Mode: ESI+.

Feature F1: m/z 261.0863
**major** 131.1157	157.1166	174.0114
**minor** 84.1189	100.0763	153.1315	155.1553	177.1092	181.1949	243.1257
Ion formula C8H18N2NaO4S+; adduct and structure open. A better scan would help confirm this. Retention 111 s.

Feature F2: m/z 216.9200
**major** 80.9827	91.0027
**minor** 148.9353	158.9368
Likely inorganic or metal-containing ion. A better scan would help confirm this. Estimated probability 0.78. Retention 105 s.

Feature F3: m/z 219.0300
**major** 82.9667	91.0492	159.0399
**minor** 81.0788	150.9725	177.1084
Likely inorganic or metal-containing ion. A better scan would help confirm this. Estimated probability 0.78. Retention 105 s.

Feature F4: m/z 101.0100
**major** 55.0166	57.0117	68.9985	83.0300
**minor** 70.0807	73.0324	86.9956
Likely inorganic or metal-containing ion. A better scan would help confirm this. Estimated probability 0.74. Retention 91 s.

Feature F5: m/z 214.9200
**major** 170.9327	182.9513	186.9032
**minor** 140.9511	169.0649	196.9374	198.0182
Likely inorganic or metal-containing ion. A better scan would help confirm this. Estimated probability 0.78. Retention 95 s.

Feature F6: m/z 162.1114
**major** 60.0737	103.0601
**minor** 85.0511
Best ion formula, uncertain: C7H16NO3+. A better scan would help confirm this. Much of the strong signal is not assigned to this ion. Retention 113 s.

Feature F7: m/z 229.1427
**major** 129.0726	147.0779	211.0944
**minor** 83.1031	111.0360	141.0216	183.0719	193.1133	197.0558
Best ion formula, uncertain: C12H21O4+. A better scan would help confirm this. Much of the strong signal is not assigned to this ion. Retention 84 s.

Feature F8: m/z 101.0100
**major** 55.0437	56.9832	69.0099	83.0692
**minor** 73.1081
Likely inorganic or metal-containing ion. A better scan would help confirm this. Estimated probability 0.78. Retention 90 s.

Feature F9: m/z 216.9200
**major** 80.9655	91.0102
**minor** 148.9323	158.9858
Likely inorganic or metal-containing ion. A better scan would help confirm this. Estimated probability 0.78. Retention 107 s.

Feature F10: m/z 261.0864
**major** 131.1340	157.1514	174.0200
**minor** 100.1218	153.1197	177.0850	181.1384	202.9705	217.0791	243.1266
Ion formula C8H18N2NaO4S+; adduct and structure open. A better scan would help confirm this. Much of the strong signal is not assigned to this ion. Retention 108 s.

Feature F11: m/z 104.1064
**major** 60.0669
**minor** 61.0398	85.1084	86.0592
Best ion formula, uncertain: C5H14NO+. A better scan would help confirm this. Much of the strong signal is not assigned to this ion. Retention 112 s.

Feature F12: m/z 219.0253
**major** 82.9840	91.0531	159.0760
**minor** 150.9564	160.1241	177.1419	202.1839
Likely inorganic or metal-containing ion. A better scan would help confirm this. Estimated probability 0.78. Retention 110 s.

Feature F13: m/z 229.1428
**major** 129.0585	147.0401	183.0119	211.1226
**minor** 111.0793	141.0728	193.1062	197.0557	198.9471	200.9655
Best ion formula, uncertain: C12H21O4+. A better scan would help confirm this. Much of the strong signal is not assigned to this ion. Retention 86 s.

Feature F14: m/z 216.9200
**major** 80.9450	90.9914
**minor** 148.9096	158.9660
Likely inorganic or metal-containing ion. Estimated probability 0.65. Retention 108 s.

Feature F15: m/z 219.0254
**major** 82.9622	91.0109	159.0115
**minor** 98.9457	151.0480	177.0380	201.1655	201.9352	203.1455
Likely inorganic or metal-containing ion. A better scan would help confirm this. Estimated probability 0.76. Retention 110 s.

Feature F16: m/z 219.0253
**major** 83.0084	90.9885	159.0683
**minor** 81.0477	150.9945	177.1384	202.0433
Likely inorganic or metal-containing ion. A better scan would help confirm this. Estimated probability 0.76. Retention 108 s.

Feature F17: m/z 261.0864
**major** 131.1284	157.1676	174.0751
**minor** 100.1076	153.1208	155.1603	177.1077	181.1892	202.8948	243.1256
Ion formula C8H18N2NaO4S+; adduct and structure open. A better scan would help confirm this. Much of the strong signal is not assigned to this ion. Retention 109 s.

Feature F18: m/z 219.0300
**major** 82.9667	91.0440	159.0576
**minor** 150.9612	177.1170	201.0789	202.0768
Likely inorganic or metal-containing ion. A better scan would help confirm this. Estimated probability 0.78. Retention 107 s.

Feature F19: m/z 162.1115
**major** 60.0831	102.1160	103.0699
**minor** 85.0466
Best ion formula, uncertain: C7H16NO3+. A better scan would help confirm this. Much of the strong signal is not assigned to this ion. Retention 112 s.

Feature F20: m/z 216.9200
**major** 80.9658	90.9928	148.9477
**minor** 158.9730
Likely inorganic or metal-containing ion. A better scan would help confirm this. Estimated probability 0.78. Retention 104 s.

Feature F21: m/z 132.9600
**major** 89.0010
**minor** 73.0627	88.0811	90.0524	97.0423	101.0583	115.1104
Likely inorganic or metal-containing ion. A better scan would help confirm this. Estimated probability 0.78. Retention 84 s.

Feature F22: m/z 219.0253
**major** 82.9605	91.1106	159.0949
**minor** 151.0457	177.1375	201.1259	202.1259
Likely inorganic or metal-containing ion. A better scan would help confirm this. Estimated probability 0.76. Retention 109 s.

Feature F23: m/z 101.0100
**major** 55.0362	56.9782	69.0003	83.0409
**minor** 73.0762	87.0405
Likely inorganic or metal-containing ion. A better scan would help confirm this. Estimated probability 0.78. Retention 89 s.

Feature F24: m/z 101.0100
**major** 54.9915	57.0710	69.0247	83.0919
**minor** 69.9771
Likely inorganic or metal-containing ion. A better scan would help confirm this. Estimated probability 0.56. Retention 97 s.

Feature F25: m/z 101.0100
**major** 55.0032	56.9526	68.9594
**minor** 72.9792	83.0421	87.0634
Likely inorganic or metal-containing ion. A better scan would help confirm this. Estimated probability 0.78. Retention 92 s.

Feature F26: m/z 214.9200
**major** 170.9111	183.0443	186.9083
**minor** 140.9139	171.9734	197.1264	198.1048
Likely inorganic or metal-containing ion. A better scan would help confirm this. Estimated probability 0.78. Retention 96 s.

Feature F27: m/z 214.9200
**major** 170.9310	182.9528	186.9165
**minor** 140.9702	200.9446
Likely inorganic or metal-containing ion. Estimated probability 0.80. Retention 94 s.

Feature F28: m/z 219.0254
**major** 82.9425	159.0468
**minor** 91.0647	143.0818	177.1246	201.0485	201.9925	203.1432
Likely inorganic or metal-containing ion. A better scan would help confirm this. Estimated probability 0.75. Retention 111 s.

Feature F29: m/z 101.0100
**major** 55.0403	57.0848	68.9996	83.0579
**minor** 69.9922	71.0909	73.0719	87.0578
Likely inorganic or metal-containing ion. A better scan would help confirm this. Estimated probability 0.78. Retention 97 s.

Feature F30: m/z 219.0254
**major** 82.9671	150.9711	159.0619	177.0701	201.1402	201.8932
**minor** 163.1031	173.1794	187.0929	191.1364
Likely inorganic or metal-containing ion. A better scan would help confirm this. Estimated probability 0.76. Retention 113 s.

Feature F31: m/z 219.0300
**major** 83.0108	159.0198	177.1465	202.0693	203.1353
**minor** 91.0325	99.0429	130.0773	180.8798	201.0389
Likely inorganic or metal-containing ion. A better scan would help confirm this. Estimated probability 0.78. Retention 112 s.

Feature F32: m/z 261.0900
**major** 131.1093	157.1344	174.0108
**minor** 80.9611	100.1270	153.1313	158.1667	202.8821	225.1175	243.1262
[M+Na]+ of C8H18N2O4S, probably 4-(2-Hydroxyethyl)-1-piperazineethanesulfonic acid, O=S(=O)(O)CCN1CCN(CCO)CC1. Class: Diazinanes. A better scan would help confirm this. Estimated probability 0.84. Retention 112 s.
Structure candidates for C8H18N2O4S [M+Na]+, most likely first: 4-(2-Hydroxyethyl)-1-piperazineethanesulfonic acid, O=S(=O)(O)CCN1CCN(CCO)CC1 0.84; not listed 0.16
Peaks: 157.1344 C8H17N2O+ (loss of HNaO3S)

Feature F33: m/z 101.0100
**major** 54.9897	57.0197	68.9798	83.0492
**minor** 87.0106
Likely inorganic or metal-containing ion. A better scan would help confirm this. Estimated probability 0.78. Retention 88 s.

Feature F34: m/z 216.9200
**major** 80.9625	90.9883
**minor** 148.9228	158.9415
Likely inorganic or metal-containing ion. A better scan would help confirm this. Estimated probability 0.78. Retention 104 s.

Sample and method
MS platform: LTQ Orbitrap Velos (Thermo Scientific)
Run type: pooled QC
Study: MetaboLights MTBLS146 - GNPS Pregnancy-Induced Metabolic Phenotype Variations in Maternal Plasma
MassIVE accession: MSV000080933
